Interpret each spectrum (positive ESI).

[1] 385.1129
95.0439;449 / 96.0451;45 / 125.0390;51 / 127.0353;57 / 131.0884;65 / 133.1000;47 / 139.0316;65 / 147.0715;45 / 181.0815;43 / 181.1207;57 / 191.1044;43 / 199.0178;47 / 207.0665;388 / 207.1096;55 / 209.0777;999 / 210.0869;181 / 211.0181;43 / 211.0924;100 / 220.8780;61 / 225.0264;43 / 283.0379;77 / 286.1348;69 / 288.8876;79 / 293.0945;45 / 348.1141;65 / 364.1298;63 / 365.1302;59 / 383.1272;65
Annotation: Mass differences fit C6H8O6 to 209.0777. Ranked ion formulas (unconfirmed): C14H23N2NaO7P+ (74% of fragment height). Elutes at 2.6 min.

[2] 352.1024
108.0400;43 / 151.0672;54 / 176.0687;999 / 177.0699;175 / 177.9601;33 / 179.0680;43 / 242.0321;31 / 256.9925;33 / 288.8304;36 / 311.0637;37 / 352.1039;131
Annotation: Best ion formula, uncertain: C16H18NO8+. Elutes at 1.6 min.
Annotated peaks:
352.1039 C16H18NO8+ (precursor)
179.0680 C10H11O3+ loss of C6H7NO5
176.0687 C10H10NO2+ loss of C6H8O6

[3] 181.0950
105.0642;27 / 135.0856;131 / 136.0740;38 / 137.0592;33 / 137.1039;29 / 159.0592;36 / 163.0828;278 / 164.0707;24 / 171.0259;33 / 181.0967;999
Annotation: Best ion formula, uncertain: C9H13N2O2+. Possibly formed in the source. Elutes at 2.3 min.

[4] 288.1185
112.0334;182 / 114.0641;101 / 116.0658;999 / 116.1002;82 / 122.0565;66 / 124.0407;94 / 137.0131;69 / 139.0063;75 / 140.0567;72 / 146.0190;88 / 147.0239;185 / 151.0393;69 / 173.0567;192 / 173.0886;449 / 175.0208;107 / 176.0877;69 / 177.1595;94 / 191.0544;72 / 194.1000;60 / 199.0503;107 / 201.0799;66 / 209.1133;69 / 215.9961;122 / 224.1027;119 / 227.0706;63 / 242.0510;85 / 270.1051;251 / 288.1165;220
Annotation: Best ion formula, uncertain: C11H18N3O6+. Elutes at 0.4 min.

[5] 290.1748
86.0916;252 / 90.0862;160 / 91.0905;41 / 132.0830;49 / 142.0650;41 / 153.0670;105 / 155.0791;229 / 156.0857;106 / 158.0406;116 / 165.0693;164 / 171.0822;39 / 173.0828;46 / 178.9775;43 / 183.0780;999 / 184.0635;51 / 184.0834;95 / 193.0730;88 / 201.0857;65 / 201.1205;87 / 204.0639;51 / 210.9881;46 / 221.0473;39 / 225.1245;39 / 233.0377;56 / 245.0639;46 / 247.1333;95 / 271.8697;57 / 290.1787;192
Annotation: Best ion formula, uncertain: C17H24NO3+. Some main peaks are unassigned, so the spectrum may be mixed. Elutes at 2.3 min.

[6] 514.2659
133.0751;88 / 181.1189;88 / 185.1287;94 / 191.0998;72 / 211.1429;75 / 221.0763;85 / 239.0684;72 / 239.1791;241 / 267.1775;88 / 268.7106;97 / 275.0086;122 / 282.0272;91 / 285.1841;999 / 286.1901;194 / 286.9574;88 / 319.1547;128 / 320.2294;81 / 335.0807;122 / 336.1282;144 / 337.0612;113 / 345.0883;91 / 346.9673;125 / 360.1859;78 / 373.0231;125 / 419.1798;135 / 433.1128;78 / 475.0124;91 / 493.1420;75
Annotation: C25H40NO10+; most likely C25H36O10 as [M+NH4]+. No structure assigned. A better scan would help confirm this. Elutes at 2.6 min.
Annotated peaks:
360.1859 C13H30NO10+ loss of C12H10
336.1282 C13H22NO9+ loss of C12H18O
319.1547 C18H23O5+ loss of C7H17NO5
285.1841 C19H25O2+
267.1775 C12H27O6+
239.1791 C18H23+
239.0684 C15H11O3+

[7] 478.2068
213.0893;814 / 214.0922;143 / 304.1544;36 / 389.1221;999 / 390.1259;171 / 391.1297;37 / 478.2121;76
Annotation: Ranked ion formulas (unconfirmed): C24H32NO9+ (93% of fragment height). Elutes at 2.5 min.

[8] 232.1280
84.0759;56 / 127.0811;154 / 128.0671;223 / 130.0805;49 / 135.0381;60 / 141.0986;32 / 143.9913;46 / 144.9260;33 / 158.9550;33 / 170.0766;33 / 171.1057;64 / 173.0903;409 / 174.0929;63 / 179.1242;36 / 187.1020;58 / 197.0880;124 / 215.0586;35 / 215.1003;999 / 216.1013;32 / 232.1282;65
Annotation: Tentatively N-acetylhomocitrulline, CC(=O)NC(CCCCNC(N)=O)C(=O)O (C9H17N3O4, [M+H]+). Class: Carboxylic acids and derivatives. Elutes at 0.5 min.
Annotated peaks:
232.1282 C9H18N3O4+ (precursor)
215.1003 C9H15N2O4+ loss of NH3
173.0903 C7H13N2O3+ loss of C2H5NO
135.0381 C3H7N2O4+ loss of C6H11N
Chance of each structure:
N-acetylhomocitrulline, CC(=O)NC(CCCCNC(N)=O)C(=O)O as [M+H]+: 0.54
N-[4-(2,5-dioxo-1,3-oxazolidin-4-yl)butyl]acetamide, CC(=O)NCCCCC1NC(=O)OC1=O as [M+NH4]+: 0.04
(5-acetamido-6-amino-6-oxohexyl)carbamic acid, CC(=O)NC(CCCCNC(=O)O)C(N)=O as [M+H]+: 0.03
something else: 0.39

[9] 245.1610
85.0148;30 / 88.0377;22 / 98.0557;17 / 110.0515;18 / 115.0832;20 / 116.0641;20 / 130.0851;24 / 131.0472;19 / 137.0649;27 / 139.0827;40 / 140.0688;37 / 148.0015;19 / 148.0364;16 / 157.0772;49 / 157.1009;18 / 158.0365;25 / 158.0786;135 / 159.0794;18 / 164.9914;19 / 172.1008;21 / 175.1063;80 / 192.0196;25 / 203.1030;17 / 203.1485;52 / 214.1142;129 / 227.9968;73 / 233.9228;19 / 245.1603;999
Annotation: Best ion formula, uncertain: C10H21N4O3+. The call may need more than this one scan. Elutes at 0.4 min.

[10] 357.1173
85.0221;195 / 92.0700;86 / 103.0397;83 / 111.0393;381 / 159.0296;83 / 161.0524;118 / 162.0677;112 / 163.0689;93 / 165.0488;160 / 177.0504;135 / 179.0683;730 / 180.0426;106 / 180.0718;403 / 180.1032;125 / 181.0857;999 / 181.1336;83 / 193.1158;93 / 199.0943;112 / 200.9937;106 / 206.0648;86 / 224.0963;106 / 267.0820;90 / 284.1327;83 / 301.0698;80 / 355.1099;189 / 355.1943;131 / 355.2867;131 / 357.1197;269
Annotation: Mass differences fit C6H8O6 to 181.0857. By mass alone: 92.0700 C3H10NO2+. Elutes at 2.5 min.

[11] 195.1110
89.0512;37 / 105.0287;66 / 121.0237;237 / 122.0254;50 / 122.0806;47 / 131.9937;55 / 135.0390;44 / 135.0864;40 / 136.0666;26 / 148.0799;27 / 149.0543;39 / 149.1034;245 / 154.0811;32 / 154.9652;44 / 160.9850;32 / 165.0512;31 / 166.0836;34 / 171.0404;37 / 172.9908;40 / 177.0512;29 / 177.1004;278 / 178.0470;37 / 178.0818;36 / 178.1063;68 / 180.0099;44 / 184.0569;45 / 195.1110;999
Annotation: Mass differences fit H2O to 177.1004. By mass alone: 122.0806 C4H12NO3+. Elutes at 2.4 min.

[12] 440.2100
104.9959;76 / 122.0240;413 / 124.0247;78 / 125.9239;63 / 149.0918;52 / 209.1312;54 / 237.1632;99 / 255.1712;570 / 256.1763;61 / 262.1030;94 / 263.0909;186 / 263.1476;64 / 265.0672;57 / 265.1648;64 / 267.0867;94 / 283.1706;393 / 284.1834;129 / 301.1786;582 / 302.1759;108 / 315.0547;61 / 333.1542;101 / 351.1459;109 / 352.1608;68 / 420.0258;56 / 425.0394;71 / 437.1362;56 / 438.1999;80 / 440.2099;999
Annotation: Ranked ion formulas (unconfirmed): C22H34NO6S+ (86% of fragment height). Elutes at 2.3 min.

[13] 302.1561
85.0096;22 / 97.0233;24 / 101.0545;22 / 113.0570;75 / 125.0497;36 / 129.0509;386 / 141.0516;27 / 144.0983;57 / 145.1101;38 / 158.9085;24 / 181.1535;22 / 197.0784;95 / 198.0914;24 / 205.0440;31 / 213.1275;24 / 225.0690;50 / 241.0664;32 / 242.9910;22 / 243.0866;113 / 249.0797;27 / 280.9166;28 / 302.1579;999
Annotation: Best ion formula, uncertain: C14H24NO6+. A better scan would help confirm this. Elutes at 1.1 min.

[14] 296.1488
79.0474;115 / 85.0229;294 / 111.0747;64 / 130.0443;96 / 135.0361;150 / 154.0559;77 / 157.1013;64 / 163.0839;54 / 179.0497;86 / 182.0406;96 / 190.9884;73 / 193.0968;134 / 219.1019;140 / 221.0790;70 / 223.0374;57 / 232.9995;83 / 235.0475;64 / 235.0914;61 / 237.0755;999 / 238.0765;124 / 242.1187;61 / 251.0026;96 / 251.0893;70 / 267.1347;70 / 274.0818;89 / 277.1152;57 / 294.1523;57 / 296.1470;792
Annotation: Mass differences fit C3H9N to 237.0755. Ranked ion formulas (unconfirmed): C15H22NO5+ (35% of fragment height). Elutes at 2.6 min.

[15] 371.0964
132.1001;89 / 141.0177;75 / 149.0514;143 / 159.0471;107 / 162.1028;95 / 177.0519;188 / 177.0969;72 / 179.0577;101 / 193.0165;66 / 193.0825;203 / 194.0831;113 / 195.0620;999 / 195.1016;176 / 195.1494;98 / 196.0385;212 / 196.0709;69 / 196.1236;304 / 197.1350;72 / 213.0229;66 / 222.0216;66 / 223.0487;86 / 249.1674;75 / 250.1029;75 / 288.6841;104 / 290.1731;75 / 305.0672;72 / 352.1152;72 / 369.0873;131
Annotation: Mass differences fit C6H8O6 to 195.0620. Ranked ion formulas (unconfirmed): C13H21N2NaO7P+ (80% of fragment height). Elutes at 2.4 min.

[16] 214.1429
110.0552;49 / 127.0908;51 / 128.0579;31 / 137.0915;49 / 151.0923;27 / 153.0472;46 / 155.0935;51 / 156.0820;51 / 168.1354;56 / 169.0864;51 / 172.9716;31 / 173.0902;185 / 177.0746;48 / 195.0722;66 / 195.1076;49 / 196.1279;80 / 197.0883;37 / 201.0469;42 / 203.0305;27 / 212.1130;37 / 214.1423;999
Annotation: Best ion formula, uncertain: C11H20NO3+. The call may need more than this one scan. Elutes at 0.5 min.

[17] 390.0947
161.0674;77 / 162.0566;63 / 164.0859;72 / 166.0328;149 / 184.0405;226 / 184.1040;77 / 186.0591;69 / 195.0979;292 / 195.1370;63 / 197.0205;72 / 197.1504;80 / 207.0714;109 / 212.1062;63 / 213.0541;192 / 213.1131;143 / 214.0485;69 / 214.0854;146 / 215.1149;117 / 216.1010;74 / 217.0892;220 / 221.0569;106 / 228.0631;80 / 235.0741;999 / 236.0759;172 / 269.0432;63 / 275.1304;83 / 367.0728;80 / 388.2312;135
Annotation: Ranked ion formulas (unconfirmed): C14H20N3O8S+ (88% of fragment height). Elutes at 2.6 min.

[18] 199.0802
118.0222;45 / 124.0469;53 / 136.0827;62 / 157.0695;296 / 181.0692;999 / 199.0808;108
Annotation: Best ion formula, uncertain: C7H11N4O3+. A better scan would help confirm this. Elutes at 0.3 min.

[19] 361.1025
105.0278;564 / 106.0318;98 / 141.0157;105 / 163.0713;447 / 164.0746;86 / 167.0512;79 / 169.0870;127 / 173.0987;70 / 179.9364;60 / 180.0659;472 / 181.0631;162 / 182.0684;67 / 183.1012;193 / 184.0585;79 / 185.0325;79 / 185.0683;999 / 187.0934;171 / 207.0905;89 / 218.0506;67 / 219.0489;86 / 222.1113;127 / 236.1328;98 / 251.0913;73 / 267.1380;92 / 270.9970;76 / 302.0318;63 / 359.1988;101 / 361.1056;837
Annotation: Mass differences fit C6H8O6 to 185.0683. Elutes at 2.1 min.

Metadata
Source: Homo sapiens
Mass spectrometer: maXis
Material: urine
Clinical group: healthy
Title: DrugMetabolism
Repository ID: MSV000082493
